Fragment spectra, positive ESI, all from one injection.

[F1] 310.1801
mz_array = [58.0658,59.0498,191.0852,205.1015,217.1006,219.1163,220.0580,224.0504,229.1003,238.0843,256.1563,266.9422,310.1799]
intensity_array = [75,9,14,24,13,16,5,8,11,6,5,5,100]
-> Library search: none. Tentative formulas, best first: C20H24NO2+, score 0.85. Assuming C20H24NO2+: peaks explained: 205.1015 C16H13+, 191.0852 C15H11+, 59.0498 C3H7O+, 58.0658 C3H8N+. Losses from the precursor: C3H9NO2 to 219.1163. Retention 5.5 min.

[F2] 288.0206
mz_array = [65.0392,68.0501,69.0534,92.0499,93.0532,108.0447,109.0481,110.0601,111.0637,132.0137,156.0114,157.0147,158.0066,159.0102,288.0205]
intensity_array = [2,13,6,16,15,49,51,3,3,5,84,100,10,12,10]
label = ["","C4H6N+","","C6H6N+","","C6H6NO+","","","","","C6H6NO2S+","","","C4H5N3O2S+•","C10H11ClN3O3S+ precursor"]
-> Composition C10H11ClN3O3S+; not identified further. Retention 5.8 min.

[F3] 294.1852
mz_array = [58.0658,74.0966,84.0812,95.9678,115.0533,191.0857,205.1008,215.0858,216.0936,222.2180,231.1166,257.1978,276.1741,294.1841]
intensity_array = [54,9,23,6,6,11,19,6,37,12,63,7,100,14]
label = ["C3H8N+ dimethyliminium","C4H12N+ (piece *CCN(C)C)","C5H10N+","","","C15H11+","C16H13+","","C17H12+•","","C18H15+","","C20H22N+","C20H24NO+ precursor"]
-> Likely E-10-Hydroxyamitriptyline, CN(C)CCC=C1c2ccccc2CC(O)c2ccccc21 (C20H23NO, [M+H]+). Class: Dibenzocycloheptenes. Retention 5.6 min.
Candidates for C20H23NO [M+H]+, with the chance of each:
  E-10-Hydroxyamitriptyline, CN(C)CCC=C1c2ccccc2CC(O)c2ccccc21, p=71%
  CN(C)CCCC1(O)c2ccccc2C=Cc2ccccc21, p=5%
  none of these, p=24%

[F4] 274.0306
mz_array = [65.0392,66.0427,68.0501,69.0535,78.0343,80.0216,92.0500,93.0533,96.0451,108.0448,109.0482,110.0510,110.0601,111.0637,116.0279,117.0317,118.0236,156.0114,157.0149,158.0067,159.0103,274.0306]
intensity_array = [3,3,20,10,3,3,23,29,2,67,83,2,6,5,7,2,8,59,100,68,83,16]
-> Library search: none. No formula scored well. Fragments with one fitting formula: 108.0448 C6H6NO+, 92.0500 C6H6N+, 68.0501 C4H6N+. Retention 4.9 min.

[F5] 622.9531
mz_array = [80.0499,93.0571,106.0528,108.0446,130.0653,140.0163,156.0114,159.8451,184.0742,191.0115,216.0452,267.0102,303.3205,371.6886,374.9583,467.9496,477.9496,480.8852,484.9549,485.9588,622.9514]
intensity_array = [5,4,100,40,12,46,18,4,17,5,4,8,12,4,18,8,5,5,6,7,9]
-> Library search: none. No formula scored well. Fragments with one fitting formula: 130.0653 C9H8N+, 108.0446 C6H6NO+, 80.0499 C5H6N+. Retention 5.8 min.

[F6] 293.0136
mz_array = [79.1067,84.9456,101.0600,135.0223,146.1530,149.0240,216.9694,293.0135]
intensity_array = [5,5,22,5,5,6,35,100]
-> Composition C9H10N4NaO2S2+; not identified further. Another ion of the same compound would help confirm this. Retention 5.0 min.

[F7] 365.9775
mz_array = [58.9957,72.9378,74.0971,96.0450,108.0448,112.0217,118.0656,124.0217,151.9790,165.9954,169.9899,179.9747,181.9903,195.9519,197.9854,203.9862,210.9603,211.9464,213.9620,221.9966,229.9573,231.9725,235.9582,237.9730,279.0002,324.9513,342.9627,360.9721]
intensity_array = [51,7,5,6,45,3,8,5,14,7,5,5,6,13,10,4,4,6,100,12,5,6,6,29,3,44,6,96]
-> Reads as inorganic or metal-containing ion. Retention 5.0 min.

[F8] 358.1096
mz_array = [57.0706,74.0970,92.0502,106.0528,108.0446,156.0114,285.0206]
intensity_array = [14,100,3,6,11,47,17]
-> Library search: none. No formula scored well. Fragments with one fitting formula: 108.0446 C6H6NO+, 74.0970 C4H12N+, 57.0706 C4H9+. Retention 5.8 min.

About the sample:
Instrument: Q Exactive HF
Sample metadata: method: C18 reverse phase, positive ESI, Q Exactive HF; run type: pooled QC
Study: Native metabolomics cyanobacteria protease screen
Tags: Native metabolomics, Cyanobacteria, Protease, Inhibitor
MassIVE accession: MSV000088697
